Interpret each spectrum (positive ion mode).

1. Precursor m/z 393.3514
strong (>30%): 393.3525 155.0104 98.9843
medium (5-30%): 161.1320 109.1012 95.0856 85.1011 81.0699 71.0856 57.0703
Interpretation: Ion formula probably C29H45+. A better scan would help confirm this. (p = 0.85). It comes off at 399 s.
Peaks:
  57.0703: C4H9+
  71.0856: C5H11+
  81.0699: C6H9+
  85.1011: C6H13+
  95.0856: C7H11+
  109.1012: C8H13+
  161.1320: C12H17+
  393.3525: C29H45+ precursor

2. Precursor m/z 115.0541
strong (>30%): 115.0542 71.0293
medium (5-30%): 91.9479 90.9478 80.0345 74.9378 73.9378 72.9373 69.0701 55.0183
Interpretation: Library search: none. No formula scored well. It comes off at 400 s.

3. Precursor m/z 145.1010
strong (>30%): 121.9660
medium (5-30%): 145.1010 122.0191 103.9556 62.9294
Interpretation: The ion is C11H13+. A better scan would help confirm this. Much of the strong signal is not assigned to this ion. It comes off at 401 s.

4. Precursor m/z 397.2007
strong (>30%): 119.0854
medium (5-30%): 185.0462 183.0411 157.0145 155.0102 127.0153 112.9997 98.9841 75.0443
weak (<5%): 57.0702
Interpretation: The ion is C24H29O5+. A better scan would help confirm this. (p = 0.94). It comes off at 398 s.
Peaks:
  57.0702: C4H9+
  75.0443: C3H7O2+
  119.0854: C9H11+
Possible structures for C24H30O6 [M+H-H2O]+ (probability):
  Dimethyldibenzylidene sorbitol, Cc1ccc(C2OC3COC(c4ccc(C)c(C)c4)OC3C(C(O)CO)O2)cc1C: 0.17
  Cc1ccc(C)c(C2OC3COC(c4cc(C)ccc4C)OC3C(C(O)CO)O2)c1: 0.06
  other: 0.77

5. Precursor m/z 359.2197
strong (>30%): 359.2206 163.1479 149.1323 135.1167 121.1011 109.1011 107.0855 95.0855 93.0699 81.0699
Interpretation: Ion formula probably C22H31O4+. (p = 0.79). It comes off at 405 s.
Peaks:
  81.0699: C6H9+
  93.0699: C7H9+
  95.0855: C7H11+
  107.0855: C8H11+
  109.1011: C8H13+
  121.1011: C9H13+
  135.1167: C10H15+
  149.1323: C11H17+
  163.1479: C12H19+
  359.2206: C22H31O4+ precursor

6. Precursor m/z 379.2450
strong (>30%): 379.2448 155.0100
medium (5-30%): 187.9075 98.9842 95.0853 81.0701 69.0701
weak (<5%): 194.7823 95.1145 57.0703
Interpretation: Ion formula probably C20H36NaO5+. A better scan would help confirm this. (p = 0.83). It comes off at 390 s.
Peaks:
  57.0703: C4H9+
  69.0701: C5H9+
  81.0701: C6H9+
  95.0853: C7H11+
  379.2448: C20H36NaO5+ precursor
Possible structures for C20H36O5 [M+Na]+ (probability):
  13,14-dihydro Prostaglandin E1, CCCCCC(O)CCC1C(O)CC(=O)C1CCCCCCC(=O)O: 0.11
  other: 0.89

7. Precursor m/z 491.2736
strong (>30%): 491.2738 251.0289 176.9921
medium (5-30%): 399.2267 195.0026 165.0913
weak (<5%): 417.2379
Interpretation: Tentatively the lipid LPG O-16:1 (C22H45O8P, [M+Na]+). (p = 0.70). It comes off at 395 s.
Peaks:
  165.0913: C10H13O2+
  176.9921: C3H7NaO5P+
  195.0026: C3H9NaO6P+
  251.0289: C6H13NaO7P+
  399.2267: C19H37NaO5P+ (loss of C3H8O3)
  417.2379: C19H39NaO6P+ (loss of C3H6O2)
  491.2738: C22H45NaO8P+ precursor

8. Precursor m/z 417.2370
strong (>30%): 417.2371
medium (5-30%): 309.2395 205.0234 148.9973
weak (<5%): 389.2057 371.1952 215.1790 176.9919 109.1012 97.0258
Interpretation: C19H39NaO6P+; most likely C19H39O6P as [M+Na]+. No structure assigned. (p = 0.83). It comes off at 395 s.
Peaks:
  97.0258: C3H6NaO2+
  109.1012: C8H13+
  148.9973: C2H7NaO4P+
  176.9919: C3H7NaO5P+
  205.0234: C5H11NaO5P+
  215.1790: C16H23+
  309.2395: C17H34NaO3+
  371.1952: C17H33NaO5P+ (loss of C2H6O)
  389.2057: C17H35NaO6P+ (loss of C2H4)
  417.2371: C19H39NaO6P+ precursor

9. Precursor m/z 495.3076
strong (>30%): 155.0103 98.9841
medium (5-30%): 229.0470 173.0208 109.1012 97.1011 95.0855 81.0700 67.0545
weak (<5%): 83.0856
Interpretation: C24H48O8P+; most likely C24H47O8P as [M+H]+. No structure assigned. Class: Glycerophospholipids. (p = 0.99). It comes off at 404 s.
Peaks:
  67.0545: C5H7+
  81.0700: C6H9+
  83.0856: C6H11+
  95.0855: C7H11+
  97.1011: C7H13+
  98.9841: H4O4P+
  109.1012: C8H13+
  155.0103: C3H8O5P+
  173.0208: C3H10O6P+
  229.0470: C6H14O7P+

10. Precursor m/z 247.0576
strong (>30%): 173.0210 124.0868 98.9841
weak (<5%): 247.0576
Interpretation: [M+H]+ of C6H15O8P; best candidate, uncertain: glycero-3-phospho-(1'-glycerol), O=P(O)(OCC(O)CO)OCC(O)CO. (p = 0.67). It comes off at 404 s.
Peaks:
  98.9841: H4O4P+
  173.0210: C3H10O6P+ (loss of C3H6O2)
  247.0576: C6H16O8P+ precursor
Possible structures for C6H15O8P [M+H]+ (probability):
  glycero-3-phospho-(1'-glycerol), O=P(O)(OCC(O)CO)OCC(O)CO: 0.67
  O=P(O)(OCC(O)CO)OC(CO)CO: 0.04
  other: 0.29

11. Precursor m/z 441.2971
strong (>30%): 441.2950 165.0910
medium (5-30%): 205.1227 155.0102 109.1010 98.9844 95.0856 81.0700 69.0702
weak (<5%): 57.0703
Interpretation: Ion formula probably C26H42NaO4+. Another ion of the same compound would help confirm this. (p = 0.54). It comes off at 403 s.
Peaks:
  57.0703: C4H9+
  69.0702: C5H9+
  81.0700: C6H9+
  95.0856: C7H11+
  109.1010: C8H13+
  165.0910: C10H13O2+
  205.1227: C13H17O2+
  441.2950: C26H42NaO4+ precursor

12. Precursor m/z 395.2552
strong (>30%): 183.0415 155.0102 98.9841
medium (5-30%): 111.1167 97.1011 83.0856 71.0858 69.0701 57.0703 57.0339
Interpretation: Tentatively the lipid LPA O-16:1 (C19H39O6P, [M+H]+). (p = 0.57). It comes off at 394 s.
Peaks:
  57.0339: C3H5O+
  57.0703: C4H9+
  69.0701: C5H9+
  71.0858: C5H11+
  83.0856: C6H11+
  97.1011: C7H13+
  98.9841: H4O4P+
  111.1167: C8H15+
  155.0102: C3H8O5P+
  183.0415: C5H12O5P+

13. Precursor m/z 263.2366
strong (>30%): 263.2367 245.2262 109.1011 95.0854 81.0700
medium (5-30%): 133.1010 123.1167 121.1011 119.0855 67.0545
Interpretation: The ion is C18H31O+. Class: Fatty Acyls. (p = 1.00). It comes off at 396 s.
Peaks:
  67.0545: C5H7+
  81.0700: C6H9+
  95.0854: C7H11+
  109.1011: C8H13+
  119.0855: C9H11+
  121.1011: C9H13+
  123.1167: C9H15+
  133.1010: C10H13+
  245.2262: C18H29+ (loss of H2O)
  263.2367: C18H31O+ precursor

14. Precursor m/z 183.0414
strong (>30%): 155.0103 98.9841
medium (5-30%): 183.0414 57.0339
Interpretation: C5H12O5P+; most likely C5H11O5P as [M+H]+. No structure assigned. (p = 0.88). It comes off at 394 s.
Peaks:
  57.0339: C3H5O+
  98.9841: H4O4P+ (loss of C5H8O)
  155.0103: C3H8O5P+ (loss of C2H4)
  183.0414: C5H12O5P+ precursor
Possible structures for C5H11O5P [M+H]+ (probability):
  ethyl oxiran-2-ylmethyl hydrogen phosphate, CCOP(=O)(O)OCC1CO1: 0.30
  CCOP1(=O)OCC(CO)O1 (in silico): 0.10
  CCOP1(=O)OCC(O)CO1 (in silico): 0.03
  other: 0.57

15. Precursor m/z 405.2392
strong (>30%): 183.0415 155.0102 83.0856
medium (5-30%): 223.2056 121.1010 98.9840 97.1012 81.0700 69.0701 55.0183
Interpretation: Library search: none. Formula candidates: C20H38O6P+ (100% of fragment height). Small ions: 121.1010 C9H13+, 97.1012 C7H13+, 83.0856 C6H11+, 81.0700 C6H9+, 69.0701 C5H9+, 55.0183 C3H3O+. It comes off at 392 s.

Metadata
Source given for the study: environmental samples
Instrument: Q Exactive
Preparation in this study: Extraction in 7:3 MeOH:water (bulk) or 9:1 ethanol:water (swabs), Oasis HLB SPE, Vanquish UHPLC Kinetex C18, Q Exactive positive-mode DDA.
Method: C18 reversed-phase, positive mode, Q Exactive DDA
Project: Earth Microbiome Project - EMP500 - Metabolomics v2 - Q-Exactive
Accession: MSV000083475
